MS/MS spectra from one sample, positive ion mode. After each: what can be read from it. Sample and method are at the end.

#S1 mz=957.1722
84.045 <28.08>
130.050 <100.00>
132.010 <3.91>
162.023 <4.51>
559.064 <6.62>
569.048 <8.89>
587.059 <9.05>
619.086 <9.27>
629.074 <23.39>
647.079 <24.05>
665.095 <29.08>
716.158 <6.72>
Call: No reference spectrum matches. Formula: undetermined. By mass alone: 130.050 C5H8NO3+, 84.045 C4H6NO+. Commonly read as 84.045 (glutamate or glutamine fragment), though other structures fit. Observed at 3118 s.

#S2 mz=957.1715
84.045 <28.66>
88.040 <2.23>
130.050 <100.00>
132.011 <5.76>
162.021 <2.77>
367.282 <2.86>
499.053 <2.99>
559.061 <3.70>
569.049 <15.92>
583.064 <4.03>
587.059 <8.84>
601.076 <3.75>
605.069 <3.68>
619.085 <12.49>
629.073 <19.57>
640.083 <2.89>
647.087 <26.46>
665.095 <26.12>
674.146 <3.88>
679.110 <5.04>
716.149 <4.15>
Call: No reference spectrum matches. Formula: undetermined. By mass alone: 130.050 C5H8NO3+, 84.045 C4H6NO+. Commonly read as 84.045 (glutamate or glutamine fragment), though other structures fit. Observed at 3119 s.

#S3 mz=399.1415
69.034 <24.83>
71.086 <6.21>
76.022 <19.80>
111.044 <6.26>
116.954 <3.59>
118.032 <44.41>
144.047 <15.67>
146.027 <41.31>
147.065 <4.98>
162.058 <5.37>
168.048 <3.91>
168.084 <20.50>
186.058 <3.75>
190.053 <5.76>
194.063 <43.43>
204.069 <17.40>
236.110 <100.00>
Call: Ion formula probably C18H27N2O4S2+. Estimated probability 0.69. Observed at 3120 s.
Assigned peaks: 69.034 C4H5O+ | 71.086 C5H11+ | 76.022 C2H6NS+ | 111.044 C6H7O2+ | 118.032 C4H8NOS+ | 144.047 C6H10NOS+ | 146.027 C5H8NO2S+ | 147.065 C6H11O4+ | 162.058 C6H12NO2S+ | 168.084 C9H14NS+ | 190.053 C7H12NO3S+ | 194.063 C10H12NOS+ | 204.069 C8H14NO3S+ (C10H13NOS lost) | 236.110 C13H18NOS+ (C5H9NO3S lost)

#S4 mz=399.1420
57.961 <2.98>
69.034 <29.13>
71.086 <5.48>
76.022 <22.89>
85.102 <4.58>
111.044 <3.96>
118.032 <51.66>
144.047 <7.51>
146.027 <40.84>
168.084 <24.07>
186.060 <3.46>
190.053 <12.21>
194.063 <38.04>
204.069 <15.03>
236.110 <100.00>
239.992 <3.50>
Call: Ion formula probably C18H27N2O4S2+. Estimated probability 0.69. Observed at 3121 s.
Assigned peaks: 69.034 C4H5O+ | 71.086 C5H11+ | 76.022 C2H6NS+ | 85.102 C6H13+ | 118.032 C4H8NOS+ | 144.047 C6H10NOS+ | 146.027 C5H8NO2S+ | 168.084 C9H14NS+ | 190.053 C7H12NO3S+ | 194.063 C10H12NOS+ | 204.069 C8H14NO3S+ (C10H13NOS lost) | 236.110 C13H18NOS+ (C5H9NO3S lost)

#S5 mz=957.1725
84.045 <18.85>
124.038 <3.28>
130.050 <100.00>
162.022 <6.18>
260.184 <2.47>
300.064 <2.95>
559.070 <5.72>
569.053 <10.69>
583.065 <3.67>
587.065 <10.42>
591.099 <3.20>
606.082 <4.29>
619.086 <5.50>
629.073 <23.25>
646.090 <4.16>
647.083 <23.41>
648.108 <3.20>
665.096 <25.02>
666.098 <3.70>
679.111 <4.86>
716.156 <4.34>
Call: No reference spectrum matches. Formula: undetermined. By mass alone: 130.050 C5H8NO3+, 84.045 C4H6NO+. Commonly read as 84.045 (glutamate or glutamine fragment), though other structures fit. Observed at 3123 s.

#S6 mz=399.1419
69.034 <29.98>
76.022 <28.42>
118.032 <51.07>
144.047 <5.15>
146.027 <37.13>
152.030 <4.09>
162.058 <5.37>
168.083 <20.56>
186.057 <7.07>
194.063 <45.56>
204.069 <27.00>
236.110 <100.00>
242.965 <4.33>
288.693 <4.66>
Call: Ion formula probably C18H27N2O4S2+. Likely class: Carboxylic acids and derivatives. Estimated probability 0.69. Observed at 3123 s.
Assigned peaks: 69.034 C4H5O+ | 76.022 C2H6NS+ | 118.032 C4H8NOS+ | 144.047 C6H10NOS+ | 146.027 C5H8NO2S+ | 162.058 C6H12NO2S+ | 168.083 C9H14NS+ | 186.057 C8H12NO2S+ | 194.063 C10H12NOS+ | 204.069 C8H14NO3S+ (C10H13NOS lost) | 236.110 C13H18NOS+ (C5H9NO3S lost)

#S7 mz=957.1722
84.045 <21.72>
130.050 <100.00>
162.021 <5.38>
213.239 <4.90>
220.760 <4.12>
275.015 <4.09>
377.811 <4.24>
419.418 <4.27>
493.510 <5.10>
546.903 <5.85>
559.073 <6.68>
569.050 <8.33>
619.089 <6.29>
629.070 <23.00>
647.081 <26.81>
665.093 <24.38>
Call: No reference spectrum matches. Formula: undetermined. By mass alone: 130.050 C5H8NO3+, 84.045 C4H6NO+. Commonly read as 84.045 (glutamate or glutamine fragment), though other structures fit. Observed at 3124 s.

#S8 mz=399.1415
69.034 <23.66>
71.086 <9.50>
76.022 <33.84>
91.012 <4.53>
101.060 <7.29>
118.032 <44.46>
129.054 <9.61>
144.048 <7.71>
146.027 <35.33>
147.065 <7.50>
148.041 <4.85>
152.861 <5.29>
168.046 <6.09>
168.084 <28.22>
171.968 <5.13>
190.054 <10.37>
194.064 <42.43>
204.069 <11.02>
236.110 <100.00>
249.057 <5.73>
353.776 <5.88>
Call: Ion formula probably C18H27N2O4S2+. Likely class: Carboxylic acids and derivatives. Estimated probability 0.69. Observed at 3125 s.
Assigned peaks: 69.034 C4H5O+ | 71.086 C5H11+ | 76.022 C2H6NS+ | 101.060 C5H9O2+ | 118.032 C4H8NOS+ | 129.054 C6H9O3+ | 144.048 C6H10NOS+ | 146.027 C5H8NO2S+ | 147.065 C6H11O4+ | 168.084 C9H14NS+ | 190.054 C7H12NO3S+ | 194.064 C10H12NOS+ | 204.069 C8H14NO3S+ (C10H13NOS lost) | 236.110 C13H18NOS+ (C5H9NO3S lost) | 249.057 C13H13O3S+ (C5H14N2OS lost)

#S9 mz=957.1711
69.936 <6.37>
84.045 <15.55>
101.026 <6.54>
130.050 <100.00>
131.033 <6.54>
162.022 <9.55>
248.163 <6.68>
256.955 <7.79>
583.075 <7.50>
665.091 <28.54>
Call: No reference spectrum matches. Formula: undetermined. By mass alone: 130.050 C5H8NO3+, 84.045 C4H6NO+. Commonly read as 84.045 (glutamate or glutamine fragment), though other structures fit. Observed at 3126 s.

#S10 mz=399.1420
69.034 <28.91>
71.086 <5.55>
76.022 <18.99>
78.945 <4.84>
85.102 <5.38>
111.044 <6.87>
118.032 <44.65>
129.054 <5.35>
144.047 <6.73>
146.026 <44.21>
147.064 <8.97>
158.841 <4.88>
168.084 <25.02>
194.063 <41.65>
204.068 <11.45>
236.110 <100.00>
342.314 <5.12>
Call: Ion formula probably C18H27N2O4S2+. Estimated probability 0.69. Observed at 3126 s.
Assigned peaks: 69.034 C4H5O+ | 71.086 C5H11+ | 76.022 C2H6NS+ | 85.102 C6H13+ | 111.044 C6H7O2+ | 118.032 C4H8NOS+ | 129.054 C6H9O3+ | 144.047 C6H10NOS+ | 146.026 C5H8NO2S+ | 147.064 C6H11O4+ | 168.084 C9H14NS+ | 194.063 C10H12NOS+ | 204.068 C8H14NO3S+ (C10H13NOS lost) | 236.110 C13H18NOS+ (C5H9NO3S lost)

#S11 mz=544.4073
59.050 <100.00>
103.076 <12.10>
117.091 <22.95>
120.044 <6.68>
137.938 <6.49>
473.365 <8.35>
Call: Likely formula C26H54O10 ([M+NH4]+, ion C26H58NO10+). Likely class: Organooxygen compounds. Estimated probability 0.83. Observed at 3131 s.
Assigned peaks: 59.050 C3H7O+ | 103.076 C5H11O2+ | 117.091 C6H13O2+
Ranked candidates for C26H54O10 [M+NH4]+: CC(O)COC(C)COC(C)COC(C)COC(C)COC(C)COC(C)COC(C)COCCO (in silico) 13% | CC(CO)OCC(C)OCC(C)OCC(C)OCC(C)OCC(C)OCC(C)OCC(C)OCCO (in silico) 7% | something else 80%

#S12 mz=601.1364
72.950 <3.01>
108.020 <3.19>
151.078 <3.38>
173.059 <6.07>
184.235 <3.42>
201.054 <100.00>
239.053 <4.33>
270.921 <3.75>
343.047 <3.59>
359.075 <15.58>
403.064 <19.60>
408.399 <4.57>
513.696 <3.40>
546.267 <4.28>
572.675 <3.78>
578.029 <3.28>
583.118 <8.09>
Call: Likely formula C32H24O12 ([M+H]+, ion C32H25O12+). A better scan would help confirm this. Estimated probability 0.90. Observed at 3134 s.
Assigned peaks: 173.059 C11H9O2+ | 201.054 C12H9O3+ | 359.075 C18H15O8+ | 403.064 C19H15O10+ (C13H10O2 lost)

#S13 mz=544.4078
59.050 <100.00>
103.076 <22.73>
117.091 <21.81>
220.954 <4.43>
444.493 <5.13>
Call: Likely formula C26H54O10 ([M+NH4]+, ion C26H58NO10+). Estimated probability 0.84. Observed at 3134 s.
Assigned peaks: 59.050 C3H7O+ | 103.076 C5H11O2+ | 117.091 C6H13O2+
Ranked candidates for C26H54O10 [M+NH4]+: CC(O)COC(C)COC(C)COC(C)COC(C)COC(C)COC(C)COC(C)COCCO (in silico) 13% | CC(CO)OCC(C)OCC(C)OCC(C)OCC(C)OCC(C)OCC(C)OCC(C)OCCO (in silico) 7% | something else 80%

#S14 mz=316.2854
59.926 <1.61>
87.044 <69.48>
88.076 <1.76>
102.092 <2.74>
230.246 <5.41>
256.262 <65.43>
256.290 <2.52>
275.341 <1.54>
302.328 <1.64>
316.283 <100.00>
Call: [M+H]+ of C18H37NO3; a weak lead is 2-[dodecyl(2-hydroxyethyl)amino]ethyl acetate, CCCCCCCCCCCCN(CCO)CCOC(C)=O or something close to it. Estimated probability 0.58. Observed at 3137 s.
Assigned peaks: 87.044 C4H7O2+ | 230.246 C14H32NO+ (C4H6O2 lost) | 256.262 C16H34NO+ (C2H4O2 lost) | 316.283 C18H38NO3+ precursor
Ranked candidates for C18H37NO3 [M+H]+: 2-[dodecyl(2-hydroxyethyl)amino]ethyl acetate, CCCCCCCCCCCCN(CCO)CCOC(C)=O 58% | something else 42%

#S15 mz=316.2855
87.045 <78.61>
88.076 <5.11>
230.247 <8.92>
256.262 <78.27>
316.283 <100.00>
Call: [M+H]+ of C18H37NO3; a weak lead is 2-[dodecyl(2-hydroxyethyl)amino]ethyl acetate, CCCCCCCCCCCCN(CCO)CCOC(C)=O or something close to it. Estimated probability 0.59. Observed at 3138 s.
Assigned peaks: 87.045 C4H7O2+ | 88.076 C4H10NO+ | 230.247 C14H32NO+ (C4H6O2 lost) | 256.262 C16H34NO+ (C2H4O2 lost) | 316.283 C18H38NO3+ precursor
Ranked candidates for C18H37NO3 [M+H]+: 2-[dodecyl(2-hydroxyethyl)amino]ethyl acetate, CCCCCCCCCCCCN(CCO)CCOC(C)=O 59% | something else 41%

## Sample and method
Species: Streptomyces coelicolor
Mass spectrometer: Diones UltiMate 3000
Preparation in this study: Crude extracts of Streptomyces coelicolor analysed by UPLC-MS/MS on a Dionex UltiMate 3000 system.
Title: Streptomyces data August 2019
Repository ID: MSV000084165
